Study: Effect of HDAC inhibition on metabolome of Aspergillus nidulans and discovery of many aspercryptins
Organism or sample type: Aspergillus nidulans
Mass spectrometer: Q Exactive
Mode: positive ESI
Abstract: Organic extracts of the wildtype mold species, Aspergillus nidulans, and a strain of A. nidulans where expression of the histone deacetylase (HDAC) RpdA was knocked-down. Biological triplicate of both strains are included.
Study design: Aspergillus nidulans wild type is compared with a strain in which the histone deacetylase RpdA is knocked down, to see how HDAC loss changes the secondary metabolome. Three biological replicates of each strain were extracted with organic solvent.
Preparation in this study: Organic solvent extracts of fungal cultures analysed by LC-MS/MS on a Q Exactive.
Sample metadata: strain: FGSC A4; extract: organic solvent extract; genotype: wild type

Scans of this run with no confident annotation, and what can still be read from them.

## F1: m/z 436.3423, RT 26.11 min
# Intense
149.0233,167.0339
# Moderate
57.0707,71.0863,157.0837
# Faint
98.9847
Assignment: Ion C26H46NO4+, likely [M+NH4]+ of C26H42O4; structure open. Likely class: Benzene and substituted derivatives.
Candidates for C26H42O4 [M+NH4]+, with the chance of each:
- 11% Dinonyl phthalate, CCCCCCCCCOC(=O)c1ccccc1C(=O)OCCCCCCCCC
- 5% Octyl decyl phthalate, CCCCCCCCCCOC(=O)c1ccccc1C(=O)OCCCCCCCC
- 4% 1-O-heptyl 2-O-undecyl benzene-1,2-dicarboxylate, CCCCCCCCCCCOC(=O)c1ccccc1C(=O)OCCCCCCC
- 3% bis(2-ethylheptyl) benzene-1,2-dicarboxylate, CCCCCC(CC)COC(=O)c1ccccc1C(=O)OCC(CC)CCCCC
- 77% something else
Fragment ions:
- m/z 57.0707 C4H9+
- m/z 71.0863 C5H11+
- m/z 149.0233 C8H5O3+
- m/z 167.0339 C8H7O4+

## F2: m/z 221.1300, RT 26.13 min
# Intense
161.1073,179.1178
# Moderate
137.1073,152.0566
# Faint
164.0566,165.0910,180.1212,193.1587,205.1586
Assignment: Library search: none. No formula scored well. Fragments with one fitting formula: 161.1073 C10H13N2+, 137.1073 C8H13N2+.

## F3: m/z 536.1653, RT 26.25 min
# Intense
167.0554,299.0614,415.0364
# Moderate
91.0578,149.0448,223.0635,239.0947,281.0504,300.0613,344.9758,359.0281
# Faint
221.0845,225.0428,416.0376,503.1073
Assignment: Likely siloxane background ion.

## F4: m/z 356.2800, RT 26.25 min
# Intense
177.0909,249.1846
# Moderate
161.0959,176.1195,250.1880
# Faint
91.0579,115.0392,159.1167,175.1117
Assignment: Ion C20H38NO4+, likely [M+NH4]+ of C20H34O4; structure open. Much of the strong signal is not assigned to this ion.

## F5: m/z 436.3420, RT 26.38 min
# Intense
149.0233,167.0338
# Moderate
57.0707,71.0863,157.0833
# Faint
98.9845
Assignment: Ion C26H46NO4+, likely [M+NH4]+ of C26H42O4; structure open. Likely class: Benzene and substituted derivatives.
Candidates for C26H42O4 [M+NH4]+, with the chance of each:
- 11% Dinonyl phthalate, CCCCCCCCCOC(=O)c1ccccc1C(=O)OCCCCCCCCC
- 5% Octyl decyl phthalate, CCCCCCCCCCOC(=O)c1ccccc1C(=O)OCCCCCCCC
- 4% 1-O-heptyl 2-O-undecyl benzene-1,2-dicarboxylate, CCCCCCCCCCCOC(=O)c1ccccc1C(=O)OCCCCCCC
- 3% bis(2-ethylheptyl) benzene-1,2-dicarboxylate, CCCCCC(CC)COC(=O)c1ccccc1C(=O)OCC(CC)CCCCC
- 77% something else
Fragment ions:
- m/z 57.0707 C4H9+
- m/z 71.0863 C5H11+
- m/z 149.0233 C8H5O3+
- m/z 167.0338 C8H7O4+

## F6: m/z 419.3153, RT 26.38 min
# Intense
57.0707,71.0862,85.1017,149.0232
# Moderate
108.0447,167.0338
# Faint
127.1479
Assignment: Ion C26H43O4+, likely [M+H]+ of C26H42O4; structure open. Likely class: Benzene and substituted derivatives.
Candidates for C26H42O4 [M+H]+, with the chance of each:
- 30% Diisononyl phthalate, CC(C)CCCCCCOC(=O)c1ccccc1C(=O)OCCCCCCC(C)C
- 5% Bis(3,5,5-trimethylhexyl) phthalate, CC(CCOC(=O)c1ccccc1C(=O)OCCC(C)CC(C)(C)C)CC(C)(C)C
- 3% bis(2,4-dimethylheptyl) benzene-1,2-dicarboxylate, CCCC(C)CC(C)COC(=O)c1ccccc1C(=O)OCC(C)CC(C)CCC
- 62% something else
Fragment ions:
- m/z 57.0707 C4H9+
- m/z 71.0862 C5H11+
- m/z 85.1017 C6H13+
- m/z 127.1479 C9H19+
- m/z 149.0232 C8H5O3+
- m/z 167.0338 C8H7O4+

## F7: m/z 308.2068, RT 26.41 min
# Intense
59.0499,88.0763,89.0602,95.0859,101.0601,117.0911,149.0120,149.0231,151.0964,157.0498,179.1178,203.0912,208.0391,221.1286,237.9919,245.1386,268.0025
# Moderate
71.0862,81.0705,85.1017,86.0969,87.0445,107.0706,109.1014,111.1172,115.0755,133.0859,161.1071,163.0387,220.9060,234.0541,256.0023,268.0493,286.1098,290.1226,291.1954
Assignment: Ion formula probably C14H30NO6+.
Fragment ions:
- m/z 59.0499 C3H7O+
- m/z 71.0862 C5H11+
- m/z 81.0705 C6H9+
- m/z 85.1017 C6H13+
- m/z 87.0445 C4H7O2+
- m/z 89.0602 C4H9O2+
- m/z 95.0859 C7H11+
- m/z 101.0601 C5H9O2+
- m/z 107.0706 C4H11O3+
- m/z 109.1014 C8H13+
- m/z 111.1172 C8H15+
- m/z 115.0755 C6H11O2+
- m/z 117.0911 C6H13O2+
- m/z 133.0859 C6H13O3+
- m/z 151.0964 C6H15O4+
- m/z 157.0498 C7H9O4+
- m/z 245.1386 C12H21O5+ (C2H9NO lost)

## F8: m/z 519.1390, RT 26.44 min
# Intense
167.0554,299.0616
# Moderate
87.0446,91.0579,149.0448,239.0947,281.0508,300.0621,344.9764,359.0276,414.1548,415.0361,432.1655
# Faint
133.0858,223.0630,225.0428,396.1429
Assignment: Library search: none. No formula scored well. Fragments with one fitting formula: 149.0448 C5H9O5+, 87.0446 C4H7O2+.

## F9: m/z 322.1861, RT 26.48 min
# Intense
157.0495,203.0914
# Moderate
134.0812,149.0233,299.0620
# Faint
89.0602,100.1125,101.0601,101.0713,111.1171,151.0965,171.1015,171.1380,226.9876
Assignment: Ion C14H28NO7+, likely [M+NH4]+ of C14H24O7; structure open.
Candidates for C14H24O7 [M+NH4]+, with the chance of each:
- 8% CCCCOC(=O)CC(O)(CC(=O)OCC)C(=O)OCC
- 7% triethyl 2-ethoxypropane-1,2,3-tricarboxylate, CCOC(=O)CC(CC(=O)OCC)(OCC)C(=O)OCC
- 5% diethyl 2-(diethoxymethyl)-3-formylbutanedioate, CCOC(=O)C(C=O)C(C(=O)OCC)C(OCC)OCC
- 80% something else
Fragment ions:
- m/z 89.0602 C4H9O2+
- m/z 149.0233 C8H5O3+
- m/z 157.0495 C7H9O4+
- m/z 171.1015 C9H15O3+
- m/z 171.1380 C10H19O2+
- m/z 203.0914 C9H15O5+

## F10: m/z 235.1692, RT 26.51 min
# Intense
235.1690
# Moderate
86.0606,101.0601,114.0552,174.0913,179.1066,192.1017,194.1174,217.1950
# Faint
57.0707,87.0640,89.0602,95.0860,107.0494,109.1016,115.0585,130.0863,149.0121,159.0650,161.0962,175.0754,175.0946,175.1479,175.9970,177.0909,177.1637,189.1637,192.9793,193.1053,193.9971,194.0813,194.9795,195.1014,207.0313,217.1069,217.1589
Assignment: Ion C15H23O2+, likely [M+H]+ of C15H22O2; structure open.

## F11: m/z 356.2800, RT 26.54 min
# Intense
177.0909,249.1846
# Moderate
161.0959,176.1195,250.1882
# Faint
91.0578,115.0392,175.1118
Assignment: Ion C20H38NO4+, likely [M+NH4]+ of C20H34O4; structure open. Much of the strong signal is not assigned to this ion.

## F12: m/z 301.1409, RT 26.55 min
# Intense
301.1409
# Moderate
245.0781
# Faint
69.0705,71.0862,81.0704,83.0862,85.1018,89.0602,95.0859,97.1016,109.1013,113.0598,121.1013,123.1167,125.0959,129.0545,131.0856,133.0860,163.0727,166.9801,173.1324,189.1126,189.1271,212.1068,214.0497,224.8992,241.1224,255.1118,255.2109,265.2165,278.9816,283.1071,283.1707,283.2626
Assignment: Ion formula probably C16H22NaO4+.
Fragment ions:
- m/z 69.0705 C5H9+
- m/z 71.0862 C5H11+
- m/z 81.0704 C6H9+
- m/z 83.0862 C6H11+
- m/z 85.1018 C6H13+
- m/z 95.0859 C7H11+
- m/z 97.1016 C7H13+
- m/z 109.1013 C8H13+
- m/z 113.0598 C6H9O2+
- m/z 121.1013 C9H13+
- m/z 123.1167 C9H15+
- m/z 125.0959 C8H13O+
- m/z 129.0545 C6H9O3+
- m/z 131.0856 C10H11+
- m/z 163.0727 C8H12NaO2+
- m/z 173.1324 C13H17+
- m/z 189.1126 C9H17O4+
- m/z 189.1271 C13H17O+
- m/z 241.1224 C16H17O2+ (H5NaO2 lost)
- m/z 301.1409 precursor

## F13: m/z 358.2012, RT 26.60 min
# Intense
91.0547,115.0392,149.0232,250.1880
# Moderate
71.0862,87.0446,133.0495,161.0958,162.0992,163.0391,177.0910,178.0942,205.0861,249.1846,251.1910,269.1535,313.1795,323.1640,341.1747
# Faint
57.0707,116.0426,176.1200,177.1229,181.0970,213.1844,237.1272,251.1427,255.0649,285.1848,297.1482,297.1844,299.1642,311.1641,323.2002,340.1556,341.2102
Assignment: Ion C21H28NO4+, likely [M+NH4]+ of C21H24O4; structure open.
Fragment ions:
- m/z 71.0862 C5H11+
- m/z 87.0446 C4H7O2+
- m/z 91.0547 C7H7+
- m/z 115.0392 C5H7O3+
- m/z 133.0495 C5H9O4+
- m/z 149.0232 C8H5O3+
- m/z 161.0958 C11H13O+
- m/z 163.0391 C9H7O3+
- m/z 177.0910 C11H13O2+
- m/z 205.0861 C12H13O3+
- m/z 249.1846 C16H25O2+
- m/z 269.1535 C18H21O2+ (C3H7NO2 lost)
- m/z 323.1640 C21H23O3+ (H2O + NH3 lost)
- m/z 341.1747 C21H25O4+ (NH3 lost)

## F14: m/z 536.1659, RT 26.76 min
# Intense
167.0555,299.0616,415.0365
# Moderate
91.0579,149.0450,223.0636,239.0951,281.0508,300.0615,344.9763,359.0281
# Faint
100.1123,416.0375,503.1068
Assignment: Likely siloxane background ion.

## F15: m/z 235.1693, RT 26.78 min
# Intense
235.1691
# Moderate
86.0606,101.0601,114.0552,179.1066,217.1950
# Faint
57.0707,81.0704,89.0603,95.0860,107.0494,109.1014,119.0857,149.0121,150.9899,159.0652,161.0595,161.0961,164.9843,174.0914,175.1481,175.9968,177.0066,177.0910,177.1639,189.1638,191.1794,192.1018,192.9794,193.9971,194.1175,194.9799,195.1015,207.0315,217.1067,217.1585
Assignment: Ion C15H23O2+, likely [M+H]+ of C15H22O2; structure open.

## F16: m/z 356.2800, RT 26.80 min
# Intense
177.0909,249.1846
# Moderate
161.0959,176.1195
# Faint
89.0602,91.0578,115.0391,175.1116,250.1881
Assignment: Ion C20H38NO4+, likely [M+NH4]+ of C20H34O4; structure open. Much of the strong signal is not assigned to this ion.
